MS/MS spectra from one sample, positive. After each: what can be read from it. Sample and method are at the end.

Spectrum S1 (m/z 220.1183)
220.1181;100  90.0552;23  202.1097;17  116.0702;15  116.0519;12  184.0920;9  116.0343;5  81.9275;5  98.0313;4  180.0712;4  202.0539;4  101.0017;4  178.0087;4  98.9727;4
[M+H]+ of C9H17NO5; best candidate, uncertain: pantothenic acid, CC(C)(CO)C(O)C(=O)NCCC(=O)O. Eluted at 97 s.

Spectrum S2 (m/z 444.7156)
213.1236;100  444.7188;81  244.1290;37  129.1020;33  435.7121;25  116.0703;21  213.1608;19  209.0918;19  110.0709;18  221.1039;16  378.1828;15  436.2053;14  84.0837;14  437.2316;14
Fragments with one fitting formula: 129.1020 C6H13N2O+, 116.0703 C5H10NO2+, 110.0709 C5H8N3+. Often a marker: 110.0709 (histidine immonium); isomers are possible. No confident formula. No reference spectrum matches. Eluted at 107 s.

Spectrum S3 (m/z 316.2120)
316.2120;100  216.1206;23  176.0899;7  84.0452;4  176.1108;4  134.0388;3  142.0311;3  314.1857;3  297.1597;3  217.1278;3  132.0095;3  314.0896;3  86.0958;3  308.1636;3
Ion formula C16H30NO5+; adduct and structure open. This scan alone may not settle the call. Eluted at 115 s.

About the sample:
Sample origin: Mus musculus
Instrument: Bruker impact HD (Q-TOF)
Preparation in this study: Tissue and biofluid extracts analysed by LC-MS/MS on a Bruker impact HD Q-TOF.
Study design: Metabolomics of maternal and fetal tissues and biofluids in a mouse maternal immune stimulation (MIA) model at embryonic day 17.5. Dams were injected with saline or poly(I:C), and many organs were sampled to study the fetomaternal metabolome and the microbiome's role.
Time: embryonic day 17.5
Title: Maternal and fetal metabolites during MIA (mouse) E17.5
Keywords: Microbiome, pregnancy, fetomaternal
